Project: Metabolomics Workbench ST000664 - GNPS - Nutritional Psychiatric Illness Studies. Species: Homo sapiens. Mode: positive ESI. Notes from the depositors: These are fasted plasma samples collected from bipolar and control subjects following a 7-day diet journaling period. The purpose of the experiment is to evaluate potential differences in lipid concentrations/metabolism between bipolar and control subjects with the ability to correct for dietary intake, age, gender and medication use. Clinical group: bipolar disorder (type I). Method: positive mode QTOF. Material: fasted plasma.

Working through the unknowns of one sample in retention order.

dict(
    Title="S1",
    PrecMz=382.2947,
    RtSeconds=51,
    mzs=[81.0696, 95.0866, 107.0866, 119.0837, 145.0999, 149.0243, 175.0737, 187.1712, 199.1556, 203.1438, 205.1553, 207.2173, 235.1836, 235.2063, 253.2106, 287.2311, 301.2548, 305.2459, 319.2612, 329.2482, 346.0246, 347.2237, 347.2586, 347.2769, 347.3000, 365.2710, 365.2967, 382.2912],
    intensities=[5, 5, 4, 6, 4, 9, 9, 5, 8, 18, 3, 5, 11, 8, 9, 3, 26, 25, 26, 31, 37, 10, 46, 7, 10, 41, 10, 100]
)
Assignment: Precursor loses NH3 to 365.2710, H2O + NH3 to 347.2586. Fragments with one fitting formula: 107.0866 C8H11+, 95.0866 C7H11+.

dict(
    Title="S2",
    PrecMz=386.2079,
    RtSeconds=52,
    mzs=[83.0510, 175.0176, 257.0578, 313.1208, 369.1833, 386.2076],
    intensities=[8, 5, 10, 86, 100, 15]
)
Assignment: Tentative composition C19H33NO5P+.
Peaks:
  257.0578 = C11H14O5P+
  313.1208 = C15H22O5P+ loss of C4H11N
  369.1833 = C19H30O5P+ loss of NH3
  386.2076 = C19H33NO5P+ precursor

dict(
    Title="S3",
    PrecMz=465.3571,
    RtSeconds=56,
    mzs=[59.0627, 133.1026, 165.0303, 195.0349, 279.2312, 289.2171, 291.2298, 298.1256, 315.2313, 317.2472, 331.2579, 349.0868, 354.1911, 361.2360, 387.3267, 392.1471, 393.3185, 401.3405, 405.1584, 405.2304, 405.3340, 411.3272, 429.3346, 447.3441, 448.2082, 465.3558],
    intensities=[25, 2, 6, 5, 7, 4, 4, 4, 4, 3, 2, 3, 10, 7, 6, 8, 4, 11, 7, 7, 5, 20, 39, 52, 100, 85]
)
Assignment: Tentative composition C28H49O5+. This scan alone may not settle the call.

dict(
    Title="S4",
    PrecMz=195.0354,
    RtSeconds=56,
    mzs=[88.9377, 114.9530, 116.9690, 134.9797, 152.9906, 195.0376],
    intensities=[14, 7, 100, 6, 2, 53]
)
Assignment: Likely inorganic or metal-containing ion.

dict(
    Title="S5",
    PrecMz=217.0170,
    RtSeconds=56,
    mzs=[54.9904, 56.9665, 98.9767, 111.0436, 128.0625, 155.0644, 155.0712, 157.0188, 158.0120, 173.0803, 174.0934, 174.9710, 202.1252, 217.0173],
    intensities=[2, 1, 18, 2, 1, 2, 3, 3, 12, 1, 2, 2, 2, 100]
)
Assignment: Reads as iron adduct ion (FeC10H11NO+).

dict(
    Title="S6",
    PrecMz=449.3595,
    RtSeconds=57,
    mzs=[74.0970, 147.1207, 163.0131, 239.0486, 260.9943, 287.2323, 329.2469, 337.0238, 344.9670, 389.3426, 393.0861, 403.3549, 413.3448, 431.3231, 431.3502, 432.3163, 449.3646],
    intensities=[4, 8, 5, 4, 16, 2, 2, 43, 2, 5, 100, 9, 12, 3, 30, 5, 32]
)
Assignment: Tentative composition C28H49O4+. Another ion of the same compound would help confirm this.

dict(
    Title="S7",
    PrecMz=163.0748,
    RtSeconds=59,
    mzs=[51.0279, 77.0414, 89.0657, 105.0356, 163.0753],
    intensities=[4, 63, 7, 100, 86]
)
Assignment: Tentative composition C10H11O2+. This spectrum alone may not be enough to confirm it. Some main peaks are unassigned, so the spectrum may be mixed.

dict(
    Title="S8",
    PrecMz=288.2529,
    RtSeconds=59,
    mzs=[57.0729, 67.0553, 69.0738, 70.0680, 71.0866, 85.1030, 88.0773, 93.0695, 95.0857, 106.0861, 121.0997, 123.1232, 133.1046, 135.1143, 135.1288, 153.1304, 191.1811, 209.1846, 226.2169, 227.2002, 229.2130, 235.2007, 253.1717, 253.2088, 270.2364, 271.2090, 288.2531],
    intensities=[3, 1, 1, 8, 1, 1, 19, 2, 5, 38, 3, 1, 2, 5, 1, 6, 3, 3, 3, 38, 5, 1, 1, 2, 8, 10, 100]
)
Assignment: [M+H]+ of C16H33NO3; a weak lead is Lauryl diethanolamide, CCCCCCCCCCCC(=O)N(CCO)CCO or something close to it. This scan alone may not settle the call.
Candidates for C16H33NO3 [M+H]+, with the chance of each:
  0.54 Lauryl diethanolamide, CCCCCCCCCCCC(=O)N(CCO)CCO
  0.46 not listed
Peaks:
  93.0695 = C7H9+
  95.0857 = C7H11+
  106.0861 = C4H12NO2+
  191.1811 = C14H23+ loss of C2H11NO3
  226.2169 = C14H28NO+ loss of C2H6O2
  227.2002 = C14H27O2+ loss of C2H7NO
  288.2531 = C16H34NO3+ precursor

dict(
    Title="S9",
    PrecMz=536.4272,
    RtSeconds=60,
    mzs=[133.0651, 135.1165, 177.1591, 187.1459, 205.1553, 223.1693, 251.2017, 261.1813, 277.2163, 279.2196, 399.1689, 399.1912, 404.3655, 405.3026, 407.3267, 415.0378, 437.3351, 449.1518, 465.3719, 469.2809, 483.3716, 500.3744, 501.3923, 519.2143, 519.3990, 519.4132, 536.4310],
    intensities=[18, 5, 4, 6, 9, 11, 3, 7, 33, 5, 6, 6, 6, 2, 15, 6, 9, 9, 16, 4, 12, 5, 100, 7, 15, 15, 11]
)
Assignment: Tentative composition C32H58NO5+.
Peaks:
  133.0651 = C9H9O+
  135.1165 = C10H15+
  223.1693 = C14H23O2+
  277.2163 = C18H29O2+
  465.3719 = C32H49O2+ loss of H9NO3
  501.3923 = C32H53O4+ loss of H2O + NH3
  536.4310 = C32H58NO5+ precursor

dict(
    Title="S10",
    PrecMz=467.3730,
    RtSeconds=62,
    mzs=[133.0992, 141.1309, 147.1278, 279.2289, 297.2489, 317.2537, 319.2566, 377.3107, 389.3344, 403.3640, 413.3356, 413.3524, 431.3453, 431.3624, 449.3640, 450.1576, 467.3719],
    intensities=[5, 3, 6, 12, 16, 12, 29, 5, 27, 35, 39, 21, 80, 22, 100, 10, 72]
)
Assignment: Tentative composition C28H51O5+. This scan alone may not settle the call.

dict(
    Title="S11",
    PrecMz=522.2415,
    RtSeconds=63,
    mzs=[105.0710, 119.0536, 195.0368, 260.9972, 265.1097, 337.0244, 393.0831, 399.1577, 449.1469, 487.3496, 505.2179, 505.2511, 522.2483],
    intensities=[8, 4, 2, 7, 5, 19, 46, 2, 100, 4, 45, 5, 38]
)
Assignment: Precursor loses NH3 to 505.2179. Fragments with one fitting formula: 105.0710 C8H9+.

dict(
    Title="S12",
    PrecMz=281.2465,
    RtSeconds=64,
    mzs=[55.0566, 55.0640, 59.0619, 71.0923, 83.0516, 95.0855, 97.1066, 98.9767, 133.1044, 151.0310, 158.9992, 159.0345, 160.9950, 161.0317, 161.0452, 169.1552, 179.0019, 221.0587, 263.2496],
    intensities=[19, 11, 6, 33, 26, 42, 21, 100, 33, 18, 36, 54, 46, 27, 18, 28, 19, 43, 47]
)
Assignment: Ion formula C18H33O2+; adduct and structure open. This scan alone may not settle the call.

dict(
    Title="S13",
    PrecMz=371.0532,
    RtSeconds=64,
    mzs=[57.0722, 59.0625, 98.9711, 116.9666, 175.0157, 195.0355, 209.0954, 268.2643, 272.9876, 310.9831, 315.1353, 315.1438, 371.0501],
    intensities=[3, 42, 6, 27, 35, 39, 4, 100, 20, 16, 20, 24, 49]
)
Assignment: Likely metal adduct ion. This scan alone may not settle the call.

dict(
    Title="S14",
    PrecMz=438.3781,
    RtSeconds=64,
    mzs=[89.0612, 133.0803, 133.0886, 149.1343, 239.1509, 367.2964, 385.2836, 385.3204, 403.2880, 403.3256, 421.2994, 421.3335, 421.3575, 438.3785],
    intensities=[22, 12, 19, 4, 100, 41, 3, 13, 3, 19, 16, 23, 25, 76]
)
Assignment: Tentative composition C23H52NO6+. This scan alone may not settle the call.

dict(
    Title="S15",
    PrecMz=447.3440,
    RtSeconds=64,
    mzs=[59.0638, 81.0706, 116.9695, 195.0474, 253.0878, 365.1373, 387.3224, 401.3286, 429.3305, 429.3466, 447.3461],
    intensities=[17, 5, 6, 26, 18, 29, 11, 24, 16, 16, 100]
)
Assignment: Tentative composition C28H47O4+. Another ion of the same compound would help confirm this.

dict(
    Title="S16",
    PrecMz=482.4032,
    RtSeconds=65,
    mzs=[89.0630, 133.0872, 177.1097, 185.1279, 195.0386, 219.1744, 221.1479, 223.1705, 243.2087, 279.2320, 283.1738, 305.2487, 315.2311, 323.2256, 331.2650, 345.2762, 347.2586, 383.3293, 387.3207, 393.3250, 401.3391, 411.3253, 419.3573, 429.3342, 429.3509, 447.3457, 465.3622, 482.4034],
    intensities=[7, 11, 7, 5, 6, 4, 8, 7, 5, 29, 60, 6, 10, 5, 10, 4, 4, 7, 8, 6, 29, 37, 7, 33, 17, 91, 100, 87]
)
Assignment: Tentative composition C25H56NO7+. This scan alone may not settle the call.

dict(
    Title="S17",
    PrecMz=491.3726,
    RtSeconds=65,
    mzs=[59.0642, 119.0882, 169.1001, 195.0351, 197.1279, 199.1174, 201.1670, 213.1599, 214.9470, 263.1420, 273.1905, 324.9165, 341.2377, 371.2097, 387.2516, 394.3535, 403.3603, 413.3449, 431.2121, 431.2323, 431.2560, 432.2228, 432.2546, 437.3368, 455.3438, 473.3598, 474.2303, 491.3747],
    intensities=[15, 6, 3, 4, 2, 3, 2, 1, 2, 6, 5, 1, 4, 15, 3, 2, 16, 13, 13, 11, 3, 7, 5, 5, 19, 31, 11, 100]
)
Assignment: Tentative composition C30H51O5+. This scan alone may not settle the call.

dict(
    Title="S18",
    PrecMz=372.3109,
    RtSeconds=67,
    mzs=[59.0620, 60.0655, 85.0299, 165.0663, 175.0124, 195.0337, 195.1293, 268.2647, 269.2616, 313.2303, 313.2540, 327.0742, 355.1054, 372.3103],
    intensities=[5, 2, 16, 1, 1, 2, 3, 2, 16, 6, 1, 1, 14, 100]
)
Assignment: Tentative composition C21H42NO4+. This scan alone may not settle the call.

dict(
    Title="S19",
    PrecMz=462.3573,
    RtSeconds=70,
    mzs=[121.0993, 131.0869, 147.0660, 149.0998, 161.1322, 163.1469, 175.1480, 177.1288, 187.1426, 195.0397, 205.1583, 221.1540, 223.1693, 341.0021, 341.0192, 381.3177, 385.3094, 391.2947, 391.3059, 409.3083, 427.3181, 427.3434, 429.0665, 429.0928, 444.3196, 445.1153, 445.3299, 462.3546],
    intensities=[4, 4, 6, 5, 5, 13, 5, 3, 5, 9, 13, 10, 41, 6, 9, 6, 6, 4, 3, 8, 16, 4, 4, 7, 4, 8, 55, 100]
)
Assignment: Candidate ion formulas, none certain: C28H48NO4+ 0.75. Assuming C28H48NO4+: assigned ions: 445.3299 C28H45O4+, 409.3083 C28H41O2+, 385.3094 C26H41O2+, 381.3177 C27H41O+, 223.1693 C14H23O2+, 221.1540 C14H21O2+, 205.1583 C14H21O+, 177.1288 C12H17O+, 175.1480 C13H19+, 161.1322 C12H17+, 147.0660 C6H11O4+, 131.0869 C10H11+.
